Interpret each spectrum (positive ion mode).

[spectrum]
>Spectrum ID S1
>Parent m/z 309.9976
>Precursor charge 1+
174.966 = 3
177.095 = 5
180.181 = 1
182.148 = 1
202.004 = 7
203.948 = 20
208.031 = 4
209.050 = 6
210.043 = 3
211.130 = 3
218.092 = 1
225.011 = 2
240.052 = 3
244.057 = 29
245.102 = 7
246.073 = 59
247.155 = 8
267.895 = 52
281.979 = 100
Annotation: Likely inorganic or metal-containing ion. A better scan would help confirm this. (p = 0.78). tR 3.4 min. Collision energy 35.

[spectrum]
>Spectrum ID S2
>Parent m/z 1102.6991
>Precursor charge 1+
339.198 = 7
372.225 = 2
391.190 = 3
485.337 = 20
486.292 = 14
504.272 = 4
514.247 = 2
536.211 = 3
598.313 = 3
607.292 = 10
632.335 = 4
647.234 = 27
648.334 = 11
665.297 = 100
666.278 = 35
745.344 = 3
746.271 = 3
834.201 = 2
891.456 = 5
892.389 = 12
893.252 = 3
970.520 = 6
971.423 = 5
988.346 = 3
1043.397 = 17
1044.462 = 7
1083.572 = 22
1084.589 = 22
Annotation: Tentatively Aureobasidin A, CCC(C)C1NC(=O)C2CCCN2C(=O)C(Cc2ccccc2)N(C)C(=O)C(Cc2ccccc2)NC(=O)C(C(C)C)N(C)C(=O)C(C(C)CC)OC(=O)C(C(C)(C)O)N(C)C(=O)C(CC(C)C)NC(=O)C(C(C)C)N(C)C1=O or a related isomer (C60H92N8O11, [M+H]+). What was isolated is the M+1 isotope of that ion. (p = 0.52). tR 3.4 min. Collision energy 35.

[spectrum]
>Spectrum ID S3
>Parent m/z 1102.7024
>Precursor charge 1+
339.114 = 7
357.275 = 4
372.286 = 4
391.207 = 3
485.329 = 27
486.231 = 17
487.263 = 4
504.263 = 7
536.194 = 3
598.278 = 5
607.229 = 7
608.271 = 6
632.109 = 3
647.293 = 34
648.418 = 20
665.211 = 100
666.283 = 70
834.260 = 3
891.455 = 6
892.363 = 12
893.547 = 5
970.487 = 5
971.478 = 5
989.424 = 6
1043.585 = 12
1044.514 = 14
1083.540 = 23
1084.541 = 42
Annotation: Tentatively Aureobasidin A, CCC(C)C1NC(=O)C2CCCN2C(=O)C(Cc2ccccc2)N(C)C(=O)C(Cc2ccccc2)NC(=O)C(C(C)C)N(C)C(=O)C(C(C)CC)OC(=O)C(C(C)(C)O)N(C)C(=O)C(CC(C)C)NC(=O)C(C(C)C)N(C)C1=O or a related isomer (C60H92N8O11, [M+H]+). What was isolated is the M+1 isotope of that ion. (p = 0.52). tR 3.4 min. Collision energy 35.

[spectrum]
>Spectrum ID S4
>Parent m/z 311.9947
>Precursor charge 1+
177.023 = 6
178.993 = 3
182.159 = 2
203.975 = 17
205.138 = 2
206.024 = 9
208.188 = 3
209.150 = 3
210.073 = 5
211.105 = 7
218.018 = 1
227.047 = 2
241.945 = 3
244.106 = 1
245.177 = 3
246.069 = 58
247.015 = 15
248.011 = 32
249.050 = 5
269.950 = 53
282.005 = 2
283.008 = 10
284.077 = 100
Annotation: Likely inorganic or metal-containing ion. A better scan would help confirm this. (p = 0.78). tR 3.5 min. Collision energy 35.

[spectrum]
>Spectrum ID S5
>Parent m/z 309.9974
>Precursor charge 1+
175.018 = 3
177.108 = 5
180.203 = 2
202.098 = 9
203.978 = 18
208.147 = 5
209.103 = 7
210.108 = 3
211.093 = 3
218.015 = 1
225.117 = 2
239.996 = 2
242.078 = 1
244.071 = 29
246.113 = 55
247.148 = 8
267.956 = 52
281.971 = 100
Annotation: Likely inorganic or metal-containing ion. A better scan would help confirm this. (p = 0.78). tR 3.4 min. Collision energy 35.

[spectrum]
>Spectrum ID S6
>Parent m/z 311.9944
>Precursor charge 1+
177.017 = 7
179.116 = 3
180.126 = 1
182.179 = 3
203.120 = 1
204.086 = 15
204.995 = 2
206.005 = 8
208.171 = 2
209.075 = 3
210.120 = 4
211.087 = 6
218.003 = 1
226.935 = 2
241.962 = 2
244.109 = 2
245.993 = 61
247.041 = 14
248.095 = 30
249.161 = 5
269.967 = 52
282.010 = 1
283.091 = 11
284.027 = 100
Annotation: Likely inorganic or metal-containing ion. A better scan would help confirm this. (p = 0.78). tR 3.4 min. Collision energy 35.

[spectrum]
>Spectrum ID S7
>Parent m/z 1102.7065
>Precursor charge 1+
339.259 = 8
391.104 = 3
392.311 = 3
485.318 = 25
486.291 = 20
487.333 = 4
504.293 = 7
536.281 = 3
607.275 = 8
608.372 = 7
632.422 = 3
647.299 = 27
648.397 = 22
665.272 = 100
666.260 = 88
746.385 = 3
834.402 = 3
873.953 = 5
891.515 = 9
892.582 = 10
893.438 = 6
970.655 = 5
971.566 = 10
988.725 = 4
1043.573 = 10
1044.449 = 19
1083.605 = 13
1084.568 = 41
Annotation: Tentatively Aureobasidin A, CCC(C)C1NC(=O)C2CCCN2C(=O)C(Cc2ccccc2)N(C)C(=O)C(Cc2ccccc2)NC(=O)C(C(C)C)N(C)C(=O)C(C(C)CC)OC(=O)C(C(C)(C)O)N(C)C(=O)C(CC(C)C)NC(=O)C(C(C)C)N(C)C1=O or a related isomer (C60H92N8O11, [M+H]+). What was isolated is the M+1 isotope of that ion. (p = 0.52). tR 3.5 min. Collision energy 35.

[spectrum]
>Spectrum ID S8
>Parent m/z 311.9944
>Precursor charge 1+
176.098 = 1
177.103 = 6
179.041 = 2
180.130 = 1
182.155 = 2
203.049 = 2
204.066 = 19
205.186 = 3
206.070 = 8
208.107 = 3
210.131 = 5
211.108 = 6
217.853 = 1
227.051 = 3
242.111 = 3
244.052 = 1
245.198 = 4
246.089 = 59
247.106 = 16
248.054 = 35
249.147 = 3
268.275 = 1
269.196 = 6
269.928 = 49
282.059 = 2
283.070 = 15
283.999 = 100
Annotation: Likely metal adduct ion. A better scan would help confirm this. (p = 0.69). tR 3.4 min. Collision energy 35.

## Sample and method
Organism listed for the study: Brassica oleracea var. capitata
Mass spectrometer: LTQ-FT (Thermo Fisher Scientific)
Run details: tissue: leaf; cultivar: Teruyoshi; organism: Brassica oleracea var. capitata
Study: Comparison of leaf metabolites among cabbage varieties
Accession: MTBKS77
